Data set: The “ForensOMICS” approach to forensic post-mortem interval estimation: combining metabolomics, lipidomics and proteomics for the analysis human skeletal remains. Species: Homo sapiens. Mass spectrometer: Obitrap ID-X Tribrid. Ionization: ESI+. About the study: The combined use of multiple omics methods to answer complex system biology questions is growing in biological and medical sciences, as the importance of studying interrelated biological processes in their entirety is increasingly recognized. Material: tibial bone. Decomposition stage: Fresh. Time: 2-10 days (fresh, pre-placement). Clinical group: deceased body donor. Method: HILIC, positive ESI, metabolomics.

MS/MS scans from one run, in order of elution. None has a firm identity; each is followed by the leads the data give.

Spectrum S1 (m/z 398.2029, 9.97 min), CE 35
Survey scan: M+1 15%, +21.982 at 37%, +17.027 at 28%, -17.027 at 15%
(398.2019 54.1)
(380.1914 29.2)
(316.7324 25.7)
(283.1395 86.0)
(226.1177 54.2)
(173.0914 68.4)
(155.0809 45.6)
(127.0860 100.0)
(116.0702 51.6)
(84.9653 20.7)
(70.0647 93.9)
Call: Losses from the precursor: H2O to 380.1914. Peaks explained: 127.0860 C6H11N2O+, 70.0647 C4H8N+. Likely CC(NC(=O)C1CCCN1C(=O)CN)C(=O)NCC(=O)N1CCCC1C(=O)O or a close isomer (C17H27N5O6, [M+H]+). Class: Polypeptides. Confidence 0.78.
Structure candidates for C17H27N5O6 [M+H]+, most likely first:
- CC(NC(=O)C1CCCN1C(=O)CN)C(=O)NCC(=O)N1CCCC1C(=O)O: 0.78
- not listed: 0.22

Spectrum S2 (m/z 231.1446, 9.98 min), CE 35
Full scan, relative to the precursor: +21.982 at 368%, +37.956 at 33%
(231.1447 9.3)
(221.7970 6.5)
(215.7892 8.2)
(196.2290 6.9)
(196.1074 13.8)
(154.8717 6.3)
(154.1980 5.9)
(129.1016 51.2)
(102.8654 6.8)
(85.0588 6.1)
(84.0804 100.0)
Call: Losses from the precursor: H2O + NH3 to 196.1074. Fragments: 129.1016 C6H13N2O+, 84.0804 C5H10N+. Ion C9H19N4O3+, likely [M+H]+ of C9H18N4O3; structure open. Class: Carboxylic acids and derivatives. Confidence 0.77.

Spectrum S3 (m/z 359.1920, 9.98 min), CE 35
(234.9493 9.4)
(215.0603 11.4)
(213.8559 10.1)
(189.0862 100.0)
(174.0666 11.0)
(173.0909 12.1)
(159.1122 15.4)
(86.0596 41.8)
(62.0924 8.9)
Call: Ion C15H27N4O6+, likely [M+H]+ of C15H26N4O6; structure open. Class: Carboxylic acids and derivatives. A better scan would help confirm this. Confidence 0.92.
Structure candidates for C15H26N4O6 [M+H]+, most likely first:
- CC(C)CC(NC(=O)CN)C(=O)N1CC(O)CC1C(=O)NCC(=O)O (in silico): 0.09
- CCC(C)C(NC(=O)CN)C(=O)N1CC(O)CC1C(=O)NCC(=O)O (in silico): 0.04
- not listed: 0.87

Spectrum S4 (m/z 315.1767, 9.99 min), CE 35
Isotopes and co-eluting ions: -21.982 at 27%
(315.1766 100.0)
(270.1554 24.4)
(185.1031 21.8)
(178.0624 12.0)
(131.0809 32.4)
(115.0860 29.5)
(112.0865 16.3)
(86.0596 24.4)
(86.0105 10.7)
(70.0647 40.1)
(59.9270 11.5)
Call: Losses from the precursor: CH3NO to 270.1554. Fragment formulas: 131.0809 C5H11N2O2+, 70.0647 C4H8N+. Ion C12H23N6O4+, likely [M+H]+ of C12H22N6O4; structure open. Class: Carboxylic acids and derivatives. Confidence 0.87.
Structure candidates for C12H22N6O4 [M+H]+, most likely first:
- N=C(N)NCCCC(NC=O)C(=O)N1CC(O)CC1C(N)=O (in silico): 0.20
- not listed: 0.80

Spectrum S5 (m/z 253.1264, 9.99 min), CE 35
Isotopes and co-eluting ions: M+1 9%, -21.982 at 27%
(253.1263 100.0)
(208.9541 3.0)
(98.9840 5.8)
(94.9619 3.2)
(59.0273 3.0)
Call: Ion formula C9H18N4NaO3+; adduct and structure open. Another ion of the same compound would help confirm this.

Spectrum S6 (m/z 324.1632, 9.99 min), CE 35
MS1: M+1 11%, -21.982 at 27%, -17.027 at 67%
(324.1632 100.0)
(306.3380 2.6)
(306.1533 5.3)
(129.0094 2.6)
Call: Losses from the precursor: H2O to 306.1533. Ion formula probably C12H23N5NaO4+. Another ion of the same compound would help confirm this. Confidence 0.89.

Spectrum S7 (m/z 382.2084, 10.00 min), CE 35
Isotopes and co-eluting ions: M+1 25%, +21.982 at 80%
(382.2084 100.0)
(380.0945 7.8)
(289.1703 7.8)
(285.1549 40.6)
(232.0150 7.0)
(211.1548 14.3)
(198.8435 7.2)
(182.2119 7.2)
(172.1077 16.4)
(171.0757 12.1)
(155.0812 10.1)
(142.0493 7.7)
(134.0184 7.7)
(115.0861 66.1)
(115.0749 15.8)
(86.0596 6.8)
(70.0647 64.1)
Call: Assigned ions: 115.0861 C5H11N2O+, 70.0647 C4H8N+. Ion C17H28N5O5+, likely [M+H]+ of C17H27N5O5; structure open. Confidence 0.72.
Structure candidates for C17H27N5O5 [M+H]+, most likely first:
- NC(=O)C1CCCN1C(=O)CNC(=O)C1CC(O)CN1C(=O)C1CCCN1 (in silico): 0.16
- not listed: 0.84

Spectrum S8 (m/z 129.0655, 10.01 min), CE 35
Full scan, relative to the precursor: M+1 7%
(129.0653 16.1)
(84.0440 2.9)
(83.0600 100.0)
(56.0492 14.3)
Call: Losses from the precursor: CH2O2 to 83.0600. Fragments: 83.0600 C4H7N2+, 56.0492 C3H6N+. Ion C5H9N2O2+, likely [M+H]+ of C5H8N2O2; structure open. Class: Carboxylic acids and derivatives. Confidence 0.76.
Structure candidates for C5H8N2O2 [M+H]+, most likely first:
- 2-Amino-4-cyanobutanoic acid, N#CCCC(N)C(=O)O: 0.48
- 1,2,5,6-tetrahydropyrimidine-6-carboxylic acid, O=C(O)C1CC=NCN1: 0.04
- not listed: 0.48

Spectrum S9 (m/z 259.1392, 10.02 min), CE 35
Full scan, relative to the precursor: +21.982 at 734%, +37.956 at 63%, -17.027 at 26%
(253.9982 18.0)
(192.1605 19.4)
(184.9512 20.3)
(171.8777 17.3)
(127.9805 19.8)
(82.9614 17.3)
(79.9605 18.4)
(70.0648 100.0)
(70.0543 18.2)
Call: Ion formula C10H19N4O4+; adduct and structure open. A better scan would help confirm this. Some main peaks are unassigned, so the spectrum may be mixed.

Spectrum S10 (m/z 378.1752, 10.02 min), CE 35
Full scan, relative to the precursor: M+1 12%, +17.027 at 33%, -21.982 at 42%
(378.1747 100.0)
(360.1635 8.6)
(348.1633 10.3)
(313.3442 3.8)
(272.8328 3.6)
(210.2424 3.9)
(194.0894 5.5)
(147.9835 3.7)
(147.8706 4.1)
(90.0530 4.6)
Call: Losses from the precursor: H2O to 360.1635, CH2O to 348.1633. Ion formula probably C15H25N5NaO5+. Another ion of the same compound would help confirm this. Confidence 0.64.

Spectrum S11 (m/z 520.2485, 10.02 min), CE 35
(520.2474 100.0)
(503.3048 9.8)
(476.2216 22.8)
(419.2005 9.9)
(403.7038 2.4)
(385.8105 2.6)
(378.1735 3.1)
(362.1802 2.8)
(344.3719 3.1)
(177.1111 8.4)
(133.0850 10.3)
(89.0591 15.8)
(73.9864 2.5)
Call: Ranked ion formulas (unconfirmed): C22H38N3O11+ (69% of fragment height). The first would be C22H37N3O11 as [M+H]+. Assuming C22H38N3O11+: fragment formulas: 476.2216 C20H34N3O10+, 419.2005 C18H31N2O9+, 133.0850 C6H13O3+, 89.0591 C4H9O2+. The spectrum may be mixed.

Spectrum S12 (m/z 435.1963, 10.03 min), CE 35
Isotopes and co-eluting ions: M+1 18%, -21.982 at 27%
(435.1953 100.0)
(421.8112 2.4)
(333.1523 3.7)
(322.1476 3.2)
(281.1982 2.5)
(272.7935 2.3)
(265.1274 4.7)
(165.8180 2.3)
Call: Ion C17H28N6NaO6+, likely [M+Na]+ of C17H28N6O6; structure open. Another ion of the same compound would help confirm this. Confidence 0.71.

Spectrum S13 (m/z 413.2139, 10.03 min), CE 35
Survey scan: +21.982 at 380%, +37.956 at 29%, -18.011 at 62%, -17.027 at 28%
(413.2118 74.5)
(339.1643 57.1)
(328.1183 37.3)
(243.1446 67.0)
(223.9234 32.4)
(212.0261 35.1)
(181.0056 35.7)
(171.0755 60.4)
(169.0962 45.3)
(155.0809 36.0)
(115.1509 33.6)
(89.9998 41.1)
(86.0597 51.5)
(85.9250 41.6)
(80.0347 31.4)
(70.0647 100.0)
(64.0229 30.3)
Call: Ion C17H29N6O6+, likely [M+H]+ of C17H28N6O6; structure open. A better scan would help confirm this. Confidence 0.75.

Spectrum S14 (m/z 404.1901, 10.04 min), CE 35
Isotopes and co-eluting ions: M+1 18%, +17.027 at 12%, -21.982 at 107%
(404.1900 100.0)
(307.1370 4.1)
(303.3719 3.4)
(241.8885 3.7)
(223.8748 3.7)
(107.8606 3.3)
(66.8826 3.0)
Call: Ion formula probably C17H27N5NaO5+. Another ion of the same compound would help confirm this.

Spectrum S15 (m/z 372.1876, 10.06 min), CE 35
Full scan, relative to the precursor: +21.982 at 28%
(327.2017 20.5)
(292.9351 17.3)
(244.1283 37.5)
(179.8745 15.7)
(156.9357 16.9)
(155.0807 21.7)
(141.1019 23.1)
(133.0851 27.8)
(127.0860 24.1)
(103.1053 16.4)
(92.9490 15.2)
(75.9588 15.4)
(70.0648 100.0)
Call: Ion C15H26N5O6+, likely [M+H]+ of C15H25N5O6; structure open. Class: Polypeptides. A better scan would help confirm this. Confidence 0.90.
Structure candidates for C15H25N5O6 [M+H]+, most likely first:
- CC(N)C(=O)NCC(=O)N1CCCC1C(=O)NC(C)C(=O)NCC(=O)O (in silico): 0.17
- not listed: 0.83
